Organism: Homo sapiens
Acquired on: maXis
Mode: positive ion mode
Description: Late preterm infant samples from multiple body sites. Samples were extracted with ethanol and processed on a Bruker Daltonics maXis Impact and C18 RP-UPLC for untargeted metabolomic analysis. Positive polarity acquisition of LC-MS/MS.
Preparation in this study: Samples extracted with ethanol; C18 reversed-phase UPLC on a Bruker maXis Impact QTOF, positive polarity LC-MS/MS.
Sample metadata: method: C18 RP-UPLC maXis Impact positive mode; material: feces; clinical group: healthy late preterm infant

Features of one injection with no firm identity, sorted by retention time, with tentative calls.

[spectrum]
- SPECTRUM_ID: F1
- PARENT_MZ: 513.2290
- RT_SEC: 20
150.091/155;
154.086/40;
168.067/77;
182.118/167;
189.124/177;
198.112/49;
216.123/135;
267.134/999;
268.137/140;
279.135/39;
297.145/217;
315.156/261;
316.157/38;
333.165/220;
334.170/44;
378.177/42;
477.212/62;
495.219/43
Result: Precursor loses C6H12O6 to 333.165, C12H20O10 to 189.124. Candidate ion formulas, none certain: C20H37N2O13+ 0.34. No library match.

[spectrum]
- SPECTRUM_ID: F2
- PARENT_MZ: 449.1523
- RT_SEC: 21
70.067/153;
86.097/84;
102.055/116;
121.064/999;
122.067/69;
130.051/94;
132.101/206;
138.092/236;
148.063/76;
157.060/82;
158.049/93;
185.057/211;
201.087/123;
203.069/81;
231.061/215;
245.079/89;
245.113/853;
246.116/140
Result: Fragments with one fitting formula: 102.055 C4H8NO2+, 86.097 C5H12N+, 70.067 C4H8N+. Often a marker: 70.067 (proline immonium); isomers are possible. Formula: undetermined. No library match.

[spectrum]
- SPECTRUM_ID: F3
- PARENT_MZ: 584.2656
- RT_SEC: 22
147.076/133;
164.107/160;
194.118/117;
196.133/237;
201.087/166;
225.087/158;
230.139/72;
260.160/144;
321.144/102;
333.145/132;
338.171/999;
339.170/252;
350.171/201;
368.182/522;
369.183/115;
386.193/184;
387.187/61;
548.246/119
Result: Precursor loses 2 H2O to 548.246, C12H20O10 to 260.160. Formula: undetermined. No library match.

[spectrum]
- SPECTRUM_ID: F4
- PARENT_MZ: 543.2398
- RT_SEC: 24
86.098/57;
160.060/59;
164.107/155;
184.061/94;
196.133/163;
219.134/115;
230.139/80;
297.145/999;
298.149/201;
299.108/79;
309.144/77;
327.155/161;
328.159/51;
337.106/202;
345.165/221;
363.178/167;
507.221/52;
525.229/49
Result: Ion formula probably C21H39N2O14+. (p = 0.52).
Peaks: m/z 525.229 C21H37N2O13+ (H2O lost); m/z 507.221 C21H35N2O12+ (2 H2O lost); m/z 363.178 C15H27N2O8+; m/z 345.165 C15H25N2O7+; m/z 337.106 C8H21N2O12+; m/z 299.108 C9H19N2O9+; m/z 297.145 C14H21N2O5+; m/z 230.139 C11H20NO4+; m/z 219.134 C9H19N2O4+; m/z 196.133 C11H18NO2+; m/z 184.061 C8H10NO4+; m/z 164.107 C10H14NO+; m/z 160.060 C6H10NO4+; m/z 86.098 C5H12N+

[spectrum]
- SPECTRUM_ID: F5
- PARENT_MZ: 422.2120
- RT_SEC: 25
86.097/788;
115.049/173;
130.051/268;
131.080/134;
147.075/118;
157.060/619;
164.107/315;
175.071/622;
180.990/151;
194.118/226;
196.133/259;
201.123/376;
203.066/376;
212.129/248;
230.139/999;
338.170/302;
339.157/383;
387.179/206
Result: Ion C17H32N3O9+, likely [M+H]+ of C17H31N3O9; structure open. This scan alone may not settle the call. (p = 0.78).
Peaks: m/z 387.179 C17H27N2O8+ (H2O + NH3 lost); m/z 339.157 C16H23N2O6+ (CH9NO3 lost); m/z 338.170 C16H24N3O5+ (CH8O4 lost); m/z 230.139 C11H20NO4+; m/z 212.129 C11H18NO3+; m/z 203.066 C7H11N2O5+; m/z 201.123 C9H17N2O3+; m/z 196.133 C11H18NO2+; m/z 194.118 C11H16NO2+; m/z 175.071 C6H11N2O4+; m/z 164.107 C10H14NO+; m/z 157.060 C6H9N2O3+; m/z 147.075 C5H11N2O3+; m/z 131.080 C5H11N2O2+; m/z 130.051 C5H8NO3+; m/z 115.049 C4H7N2O2+; m/z 86.097 C5H12N+

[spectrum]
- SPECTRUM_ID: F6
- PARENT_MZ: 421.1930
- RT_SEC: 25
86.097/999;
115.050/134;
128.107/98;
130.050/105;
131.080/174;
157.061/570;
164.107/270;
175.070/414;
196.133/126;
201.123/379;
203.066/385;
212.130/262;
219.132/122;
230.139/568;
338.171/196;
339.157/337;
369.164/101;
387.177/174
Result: Ion C16H29N4O9+, likely [M+H]+ of C16H28N4O9; structure open. (p = 0.77).
Peaks: m/z 369.164 C12H25N4O9+ (C4H4 lost); m/z 230.139 C11H20NO4+; m/z 219.132 C9H19N2O4+; m/z 212.130 C11H18NO3+; m/z 203.066 C7H11N2O5+; m/z 201.123 C9H17N2O3+; m/z 196.133 C11H18NO2+; m/z 175.070 C6H11N2O4+; m/z 164.107 C10H14NO+; m/z 157.061 C6H9N2O3+; m/z 131.080 C5H11N2O2+; m/z 130.050 C5H8NO3+; m/z 128.107 C7H14NO+; m/z 115.050 C4H7N2O2+; m/z 86.097 C5H12N+

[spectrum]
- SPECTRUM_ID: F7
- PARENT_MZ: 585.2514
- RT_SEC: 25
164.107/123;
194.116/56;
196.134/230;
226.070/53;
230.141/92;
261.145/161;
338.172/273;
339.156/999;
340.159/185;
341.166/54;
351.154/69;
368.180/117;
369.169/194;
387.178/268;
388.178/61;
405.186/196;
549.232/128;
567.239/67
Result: Precursor loses 2 H2O to 549.232, C6H12O6 to 405.186, C12H20O10 to 261.145. Candidate ion formulas, none certain: C36H33N4O4+ 0.10. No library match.

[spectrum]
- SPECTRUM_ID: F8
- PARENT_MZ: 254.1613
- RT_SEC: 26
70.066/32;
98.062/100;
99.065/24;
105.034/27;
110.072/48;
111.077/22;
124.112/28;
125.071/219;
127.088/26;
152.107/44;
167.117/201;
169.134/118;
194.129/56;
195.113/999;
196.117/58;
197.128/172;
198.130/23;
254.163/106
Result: Tentatively Verpacamide A, NC(N)=NCCCC1NC(=O)C2CCCN2C1=O or a related isomer (C11H19N5O2, [M+H]+). (p = 0.63).
Peaks: m/z 254.163 C11H20N5O2+ (precursor); m/z 197.128 C10H17N2O2+ (CH3N3 lost); m/z 195.113 C10H15N2O2+ (CH5N3 lost); m/z 194.129 C10H16N3O+ (CH4N2O lost); m/z 169.134 C9H17N2O+ (C2H3N3O lost); m/z 167.117 C9H15N2O+ (C2H5N3O lost); m/z 152.107 C9H14NO+; m/z 125.071 C6H9N2O+; m/z 110.072 C5H8N3+; m/z 98.062 C5H8NO+
Structure candidates for C11H19N5O2 [M+H]+, most likely first: Verpacamide A, NC(N)=NCCCC1NC(=O)C2CCCN2C1=O, p=63%; other, p=37%

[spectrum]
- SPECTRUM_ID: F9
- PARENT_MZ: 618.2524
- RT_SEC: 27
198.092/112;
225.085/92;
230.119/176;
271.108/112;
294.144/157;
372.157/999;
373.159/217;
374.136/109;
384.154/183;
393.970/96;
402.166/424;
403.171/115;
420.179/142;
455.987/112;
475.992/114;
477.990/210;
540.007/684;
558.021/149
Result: Ion formula probably C26H40N3O14+. (p = 0.52).
Peaks: m/z 294.144 C14H20N3O4+; m/z 271.108 C15H15N2O3+; m/z 230.119 C14H16NO2+; m/z 198.092 C13H12NO+

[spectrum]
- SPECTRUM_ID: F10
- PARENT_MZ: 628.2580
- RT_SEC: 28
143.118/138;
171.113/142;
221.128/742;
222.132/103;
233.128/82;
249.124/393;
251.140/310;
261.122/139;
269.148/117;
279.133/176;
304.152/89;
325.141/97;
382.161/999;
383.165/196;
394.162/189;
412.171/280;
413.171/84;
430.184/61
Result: Candidate ion formulas, none certain: C24H42N3O16+ 0.10. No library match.

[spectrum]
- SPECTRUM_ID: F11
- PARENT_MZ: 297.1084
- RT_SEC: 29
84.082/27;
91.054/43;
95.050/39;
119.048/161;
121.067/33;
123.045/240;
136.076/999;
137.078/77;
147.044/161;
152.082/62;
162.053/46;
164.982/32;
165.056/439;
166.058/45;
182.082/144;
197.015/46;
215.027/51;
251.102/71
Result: Tentatively NC(CC(=O)NC(Cc1ccc(O)cc1)C(=O)O)C(=O)O (C13H16N2O6, [M+H]+). (p = 0.62).
Peaks: m/z 251.102 C12H15N2O4+ (CH2O2 lost); m/z 182.082 C9H12NO3+; m/z 165.056 C9H9O3+; m/z 147.044 C9H7O2+; m/z 136.076 C8H10NO+; m/z 123.045 C7H7O2+; m/z 119.048 C8H7O+; m/z 91.054 C7H7+
Structure candidates for C13H16N2O6 [M+H]+, most likely first: NC(CC(=O)NC(Cc1ccc(O)cc1)C(=O)O)C(=O)O, p=62%; Aspartyltyrosine, NC(CC(=O)O)C(=O)NC(Cc1ccc(O)cc1)C(=O)O, p=12%; NC(CC(=O)OC(=O)C(N)Cc1ccc(O)cc1)C(=O)O, p=3%; other, p=23%

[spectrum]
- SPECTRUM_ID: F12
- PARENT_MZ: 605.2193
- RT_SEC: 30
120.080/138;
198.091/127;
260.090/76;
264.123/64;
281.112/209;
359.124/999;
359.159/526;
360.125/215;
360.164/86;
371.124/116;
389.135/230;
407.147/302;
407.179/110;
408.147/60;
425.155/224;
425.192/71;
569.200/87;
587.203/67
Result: Ion formula probably C25H37N2O15+. This scan alone may not settle the call. (p = 0.69).
Peaks: m/z 587.203 C25H35N2O14+ (H2O lost); m/z 569.200 C25H33N2O13+ (2 H2O lost); m/z 425.192 C20H29N2O8+; m/z 425.155 C19H25N2O9+; m/z 281.112 C13H17N2O5+; m/z 264.123 C14H18NO4+; m/z 198.091 C13H12NO+; m/z 120.080 C8H10N+

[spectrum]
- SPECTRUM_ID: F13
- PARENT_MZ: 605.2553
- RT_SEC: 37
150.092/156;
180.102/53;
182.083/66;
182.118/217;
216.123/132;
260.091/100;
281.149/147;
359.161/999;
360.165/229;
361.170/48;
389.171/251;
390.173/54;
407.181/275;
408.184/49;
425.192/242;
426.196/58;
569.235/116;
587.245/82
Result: Ion C26H41N2O14+, likely [M+H]+ of C26H40N2O14; structure open. (p = 0.81).
Peaks: m/z 587.245 C26H39N2O13+ (H2O lost); m/z 569.235 C26H37N2O12+ (2 H2O lost); m/z 425.192 C20H29N2O8+; m/z 281.149 C14H21N2O4+; m/z 260.091 C14H14NO4+; m/z 216.123 C10H18NO4+; m/z 182.118 C10H16NO2+; m/z 182.083 C9H12NO3+; m/z 180.102 C10H14NO2+; m/z 150.092 C9H12NO+
Structure candidates for C26H40N2O14 [M+H]+, most likely first: CC(C)C(NCC1(O)OCC(O)C(OC2OC(CO)C(O)C(O)C2O)C1O)C(=O)NC(Cc1ccc(O)cc1)C(=O)O (in silico), p=13%; CC(C)C(NCC(=O)C(O)C(OC1OC(CO)C(O)C(O)C1O)C(O)CO)C(=O)NC(Cc1ccc(O)cc1)C(=O)O (in silico), p=4%; other, p=83%

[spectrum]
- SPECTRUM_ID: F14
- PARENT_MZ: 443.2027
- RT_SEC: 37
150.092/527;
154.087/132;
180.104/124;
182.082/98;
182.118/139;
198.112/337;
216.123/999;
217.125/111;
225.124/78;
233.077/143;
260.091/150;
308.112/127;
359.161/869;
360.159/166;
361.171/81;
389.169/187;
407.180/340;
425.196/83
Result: Ion C20H31N2O9+, likely [M+H]+ of C20H30N2O9; structure open. Likely class: Carboxylic acids and derivatives. (p = 0.83).
Peaks: m/z 425.196 C20H29N2O8+ (H2O lost); m/z 407.180 C20H27N2O7+ (2 H2O lost); m/z 389.169 C20H25N2O6+ (3 H2O lost); m/z 359.161 C19H23N2O5+ (CH8O4 lost); m/z 308.112 C15H18NO6+; m/z 233.077 C8H13N2O6+; m/z 225.124 C11H17N2O3+; m/z 216.123 C10H18NO4+; m/z 198.112 C10H16NO3+; m/z 182.118 C10H16NO2+; m/z 182.082 C9H12NO3+; m/z 180.104 C10H14NO2+; m/z 154.087 C8H12NO2+; m/z 150.092 C9H12NO+
Structure candidates for C20H30N2O9 [M+H]+, most likely first: CC(C)C(NCC1(O)OCC(O)C(O)C1O)C(=O)NC(Cc1ccc(O)cc1)C(=O)O, p=18%; CC(C)C(NCC(=O)C(O)C(O)C(O)CO)C(=O)NC(Cc1ccc(O)cc1)C(=O)O (in silico), p=10%; other, p=72%

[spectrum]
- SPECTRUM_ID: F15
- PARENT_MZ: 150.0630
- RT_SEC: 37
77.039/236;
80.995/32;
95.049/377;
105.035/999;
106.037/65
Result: The ion is C9H9O2+. What was isolated is the M+1 isotope of that ion. (p = 0.97)
